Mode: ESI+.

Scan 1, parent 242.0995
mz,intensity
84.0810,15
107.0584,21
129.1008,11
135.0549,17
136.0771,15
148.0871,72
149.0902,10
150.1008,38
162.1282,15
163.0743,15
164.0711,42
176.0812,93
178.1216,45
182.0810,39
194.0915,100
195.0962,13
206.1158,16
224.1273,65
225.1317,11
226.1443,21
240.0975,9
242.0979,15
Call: Ion formula C9H17NNaO5+; adduct and structure open. Another ion of the same compound would help confirm this. Eluted at 0.6 min.

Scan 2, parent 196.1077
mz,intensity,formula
68.0500,3,
82.0648,4,
95.0597,3,
107.0522,5,
108.0694,5,
109.0758,23,C6H9N2+ (loss of C3H5NO2)
110.0793,3,
121.0768,6,
122.0739,10,
125.0686,3,
134.0706,3,
135.0464,6,
135.0800,12,
136.0504,3,
136.0831,6,
137.1053,18,
138.1073,3,
150.1021,100,C8H12N3+ (loss of CH2O2)
151.1057,9,
152.1188,3,
196.1081,11,precursor
Call: Ion formula probably C9H14N3O2+. Eluted at 0.8 min.

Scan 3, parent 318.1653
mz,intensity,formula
84.0441,42,C4H6NO+
84.0806,5,C5H10N+
86.0966,11,C5H12N+
96.0450,8,C5H6NO+
98.0576,5,
102.0544,100,C4H8NO2+
113.0716,13,C5H9N2O+
124.0387,29,C6H6NO2+
129.0991,6,
130.0513,7,
132.1016,22,C6H14NO2+
141.0653,89,C6H9N2O2+
142.0535,7,
159.0760,85,C6H11N2O3+
160.0800,6,
175.0869,6,C10H11N2O+
175.1211,6,
187.0714,17,C7H11N2O4+
197.1301,20,
237.1198,6,
243.1350,20,
259.1448,7,
Call: Tentatively Gly-Glu-Leu, CC(C)CC(NC(=O)C(CCC(=O)O)NC(=O)CN)C(=O)O or a related isomer (C13H23N3O6, [M+H]+). Eluted at 0.8 min.
Possible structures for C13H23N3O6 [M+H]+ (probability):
- Gly-Glu-Leu, CC(C)CC(NC(=O)C(CCC(=O)O)NC(=O)CN)C(=O)O, p=0.33
- Gly-Glu-Ile, CCC(C)C(NC(=O)C(CCC(=O)O)NC(=O)CN)C(=O)O, p=0.09
- something else, p=0.58

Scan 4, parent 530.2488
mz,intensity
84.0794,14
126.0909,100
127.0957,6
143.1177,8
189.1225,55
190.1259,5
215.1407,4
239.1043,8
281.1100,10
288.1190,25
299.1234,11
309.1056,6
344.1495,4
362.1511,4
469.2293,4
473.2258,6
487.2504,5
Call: By mass alone: 143.1177 C7H15N2O+, 126.0909 C7H12NO+. Eluted at 1.5 min.

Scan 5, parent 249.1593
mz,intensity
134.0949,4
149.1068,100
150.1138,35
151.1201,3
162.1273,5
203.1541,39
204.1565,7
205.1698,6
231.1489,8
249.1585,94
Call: Mass differences fit CH2O2 to 203.1541. By mass alone: 162.1273 C11H16N+, 149.1068 C9H13N2+. Eluted at 2.4 min.

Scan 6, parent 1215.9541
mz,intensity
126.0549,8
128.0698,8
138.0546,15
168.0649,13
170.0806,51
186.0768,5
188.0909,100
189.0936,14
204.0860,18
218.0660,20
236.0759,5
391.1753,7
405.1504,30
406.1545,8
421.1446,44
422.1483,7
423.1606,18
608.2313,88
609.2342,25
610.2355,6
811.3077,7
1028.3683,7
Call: By mass alone: 170.0806 C8H12NO3+, 168.0649 C8H10NO3+, 138.0546 C7H8NO2+, 126.0549 C6H8NO2+. Eluted at 2.8 min.

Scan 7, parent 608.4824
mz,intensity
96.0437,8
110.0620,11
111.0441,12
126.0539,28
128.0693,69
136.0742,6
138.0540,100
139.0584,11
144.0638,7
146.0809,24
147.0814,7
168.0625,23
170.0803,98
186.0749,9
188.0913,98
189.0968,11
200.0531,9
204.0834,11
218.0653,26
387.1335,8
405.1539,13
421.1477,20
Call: By mass alone: 146.0809 C6H12NO3+, 111.0441 C6H7O2+. Eluted at 2.8 min.

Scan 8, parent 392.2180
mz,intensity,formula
70.0660,21,
86.0959,7,C5H12N+
110.0674,6,
129.1013,8,C6H13N2O+
155.1177,8,C8H15N2O+
165.0536,6,C9H9O3+
182.0799,11,C9H12NO3+
183.1483,100,C10H19N2O+
184.1579,8,
211.1417,14,
218.0714,9,
295.1627,9,
296.1697,6,
Call: Tentatively Pro-Leu-Tyr, CC(C)CC(NC(=O)C1CCCN1)C(=O)NC(Cc1ccc(O)cc1)C(=O)O or a related isomer (C20H29N3O5, [M+H]+). Eluted at 3.0 min.
Possible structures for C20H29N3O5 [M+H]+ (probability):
- Pro-Ile-Tyr, CCC(C)C(NC(=O)C1CCCN1)C(=O)NC(Cc1ccc(O)cc1)C(=O)O, p=0.25
- Pro-Leu-Tyr, CC(C)CC(NC(=O)C1CCCN1)C(=O)NC(Cc1ccc(O)cc1)C(=O)O, p=0.06
- something else, p=0.69

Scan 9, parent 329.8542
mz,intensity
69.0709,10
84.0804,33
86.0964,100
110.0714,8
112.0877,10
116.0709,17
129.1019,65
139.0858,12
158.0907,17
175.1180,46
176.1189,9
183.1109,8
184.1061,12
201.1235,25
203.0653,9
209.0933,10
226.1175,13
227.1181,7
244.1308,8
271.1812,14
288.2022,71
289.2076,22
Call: By mass alone: 129.1019 C6H13N2O+, 116.0709 C5H10NO2+, 86.0964 C5H12N+, 84.0804 C5H10N+. Commonly read as 86.0964 (leucine or isoleucine immonium), 84.0804 (lysine or pipecolate immonium), though other structures fit. Eluted at 3.0 min.

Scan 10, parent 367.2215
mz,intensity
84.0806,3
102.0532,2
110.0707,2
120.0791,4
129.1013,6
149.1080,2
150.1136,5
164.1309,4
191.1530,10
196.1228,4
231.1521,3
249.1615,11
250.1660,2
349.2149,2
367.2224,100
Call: By mass alone: 110.0707 C5H8N3+, 84.0806 C5H10N+. Commonly read as 110.0707 (histidine immonium), 84.0806 (lysine or pipecolate immonium), though other structures fit. Eluted at 3.1 min.

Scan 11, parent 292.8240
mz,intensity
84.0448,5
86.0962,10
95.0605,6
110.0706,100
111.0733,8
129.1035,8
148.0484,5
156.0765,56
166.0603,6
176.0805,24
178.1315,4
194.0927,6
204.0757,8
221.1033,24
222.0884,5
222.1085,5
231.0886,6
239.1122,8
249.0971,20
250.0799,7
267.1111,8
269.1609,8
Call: By mass alone: 86.0962 C5H12N+. Eluted at 3.1 min.

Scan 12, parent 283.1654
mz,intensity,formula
109.0757,20,C6H9N2+
110.0770,3,
123.0904,3,
149.1072,3,
151.0849,19,
167.0806,5,C8H11N2O2+
169.0950,7,
177.1388,7,C11H17N2+
223.1440,100,C12H19N2O2+ (loss of C2H4O2)
224.1473,11,
237.1575,3,
249.1605,3,
265.1539,33,C14H21N2O3+ (loss of H2O)
266.1582,6,
283.1645,36,precursor
Call: Ion formula probably C14H23N2O4+. Eluted at 3.2 min.

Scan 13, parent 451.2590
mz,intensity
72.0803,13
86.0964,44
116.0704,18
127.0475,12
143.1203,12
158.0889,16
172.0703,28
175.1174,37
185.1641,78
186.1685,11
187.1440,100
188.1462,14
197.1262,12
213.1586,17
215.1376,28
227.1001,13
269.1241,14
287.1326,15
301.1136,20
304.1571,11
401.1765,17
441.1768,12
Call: By mass alone: 116.0704 C5H10NO2+, 86.0964 C5H12N+, 72.0803 C4H10N+. Commonly read as 86.0964 (leucine or isoleucine immonium), though other structures fit. Eluted at 3.2 min.

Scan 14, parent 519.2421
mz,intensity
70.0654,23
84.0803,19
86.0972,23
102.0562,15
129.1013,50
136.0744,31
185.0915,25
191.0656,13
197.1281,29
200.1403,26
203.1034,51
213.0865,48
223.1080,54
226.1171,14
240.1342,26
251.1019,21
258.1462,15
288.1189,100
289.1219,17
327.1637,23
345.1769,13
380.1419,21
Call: By mass alone: 84.0803 C5H10N+, 70.0654 C4H8N+. Commonly read as 84.0803 (lysine or pipecolate immonium), 70.0654 (proline immonium), though other structures fit. Eluted at 3.3 min.

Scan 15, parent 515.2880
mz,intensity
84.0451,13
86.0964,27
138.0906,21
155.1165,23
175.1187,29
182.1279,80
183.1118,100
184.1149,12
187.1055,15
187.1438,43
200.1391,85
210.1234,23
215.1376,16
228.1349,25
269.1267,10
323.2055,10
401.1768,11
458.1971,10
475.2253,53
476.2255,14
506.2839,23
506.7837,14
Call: By mass alone: 86.0964 C5H12N+. Commonly read as 86.0964 (leucine or isoleucine immonium), though other structures fit. Eluted at 3.4 min.

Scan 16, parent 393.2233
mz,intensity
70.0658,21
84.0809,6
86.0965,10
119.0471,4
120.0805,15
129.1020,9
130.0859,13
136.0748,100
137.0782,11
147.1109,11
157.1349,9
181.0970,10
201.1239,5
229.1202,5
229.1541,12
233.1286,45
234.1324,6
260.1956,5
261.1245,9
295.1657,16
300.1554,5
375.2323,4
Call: By mass alone: 130.0859 C6H12NO2+, 129.1020 C6H13N2O+, 120.0805 C8H10N+, 86.0965 C5H12N+, 84.0809 C5H10N+. Eluted at 3.4 min.

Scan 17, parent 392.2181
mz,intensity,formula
70.0647,23,C4H8N+
86.0984,10,
120.0818,8,
121.0653,7,C8H9O+
129.1018,9,C6H13N2O+
130.0865,4,C6H12NO2+
132.1019,4,
136.0756,100,C8H10NO+
137.0780,12,
141.1010,8,C7H13N2O+
147.1129,5,C6H15N2O2+
157.1343,4,
181.0937,6,
183.1089,4,
185.1282,4,
188.0711,5,C11H10NO2+
201.1230,12,C9H17N2O3+
229.1532,4,C11H21N2O3+
233.1274,50,C13H17N2O2+
234.1314,7,
261.1252,6,
295.1609,9,
Call: Ion C20H30N3O5+, likely [M+H]+ of C20H29N3O5; structure open. Eluted at 3.4 min.
Possible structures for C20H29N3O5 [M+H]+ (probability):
- Pro-Tyr-Ile, CCC(C)C(NC(=O)C(Cc1ccc(O)cc1)NC(=O)C1CCCN1)C(=O)O, p=0.23
- Pro-Tyr-Leu, CC(C)CC(NC(=O)C(Cc1ccc(O)cc1)NC(=O)C1CCCN1)C(=O)O, p=0.13
- Tyr-Pro-Leu, CC(C)CC(NC(=O)C1CCCN1C(=O)C(N)Cc1ccc(O)cc1)C(=O)O, p=0.09
- Tyr-Pro-Ile, CCC(C)C(NC(=O)C1CCCN1C(=O)C(N)Cc1ccc(O)cc1)C(=O)O, p=0.06
- something else, p=0.49

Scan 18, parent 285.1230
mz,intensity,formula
131.0856,10,C10H11+
142.0770,13,C11H10+•
145.1004,60,C11H13+
155.0846,39,C12H11+
157.0894,55,
158.0727,49,C11H10O+•
159.0774,18,
171.1029,20,C12H13N+•
172.1119,51,C12H14N+
173.0954,73,C12H13O+
174.0979,13,
183.0871,24,
185.0831,20,C12H11NO+•
197.1076,27,C13H13N2+ (loss of C3H4O3)
198.1147,23,C13H14N2+•
200.1077,42,
213.1382,43,C14H17N2+ (loss of C2O3)
224.1284,10,
225.1016,12,C14H13N2O+ (loss of C2H4O2)
226.1086,55,C14H14N2O+•
241.1330,100,C15H17N2O+ (loss of CO2)
242.1347,13,
Call: Ion formula probably C16H17N2O3+. Eluted at 3.4 min.

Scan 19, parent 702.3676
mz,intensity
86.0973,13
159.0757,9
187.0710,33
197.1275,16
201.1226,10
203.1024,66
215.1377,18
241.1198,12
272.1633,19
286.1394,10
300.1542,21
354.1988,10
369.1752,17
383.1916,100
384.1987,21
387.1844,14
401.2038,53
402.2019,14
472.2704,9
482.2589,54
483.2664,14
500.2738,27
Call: By mass alone: 159.0757 C6H11N2O3+. Eluted at 3.4 min.

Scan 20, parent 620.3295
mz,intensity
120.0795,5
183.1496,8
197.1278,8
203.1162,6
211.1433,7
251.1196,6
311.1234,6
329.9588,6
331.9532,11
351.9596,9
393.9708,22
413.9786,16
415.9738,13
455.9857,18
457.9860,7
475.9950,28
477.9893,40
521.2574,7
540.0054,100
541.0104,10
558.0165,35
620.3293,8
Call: Ion formula C30H46N5O9+; adduct and structure open. A better scan would help confirm this. Much of the strong signal is not assigned to this ion. Eluted at 3.5 min.

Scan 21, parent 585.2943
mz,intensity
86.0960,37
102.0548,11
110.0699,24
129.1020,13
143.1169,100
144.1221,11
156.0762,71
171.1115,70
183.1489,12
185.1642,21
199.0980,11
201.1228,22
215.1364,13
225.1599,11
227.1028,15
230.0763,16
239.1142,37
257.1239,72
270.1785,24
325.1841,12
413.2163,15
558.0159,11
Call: By mass alone: 156.0762 C6H10N3O2+, 129.1020 C6H13N2O+, 102.0548 C4H8NO2+, 86.0960 C5H12N+. Commonly read as 86.0960 (leucine or isoleucine immonium), though other structures fit. Eluted at 3.5 min.

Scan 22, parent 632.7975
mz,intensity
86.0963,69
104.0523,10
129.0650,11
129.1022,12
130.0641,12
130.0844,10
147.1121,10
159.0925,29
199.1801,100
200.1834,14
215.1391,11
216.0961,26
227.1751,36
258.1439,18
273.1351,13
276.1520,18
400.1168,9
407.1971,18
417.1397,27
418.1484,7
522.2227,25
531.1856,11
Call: By mass alone: 147.1121 C6H15N2O2+, 130.0641 C9H8N+, 129.1022 C6H13N2O+, 129.0650 C5H9N2O2+, 86.0963 C5H12N+. Commonly read as 86.0963 (leucine or isoleucine immonium), though other structures fit. Eluted at 3.8 min.

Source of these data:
Source given for the study: food metagenome
Acquired on: maXis
This injection: method: C18 RP-UHPLC, positive ESI, maXis Impact; material: ground meat; extract: ethanol-water (19:1); strain: Kroger brand
Data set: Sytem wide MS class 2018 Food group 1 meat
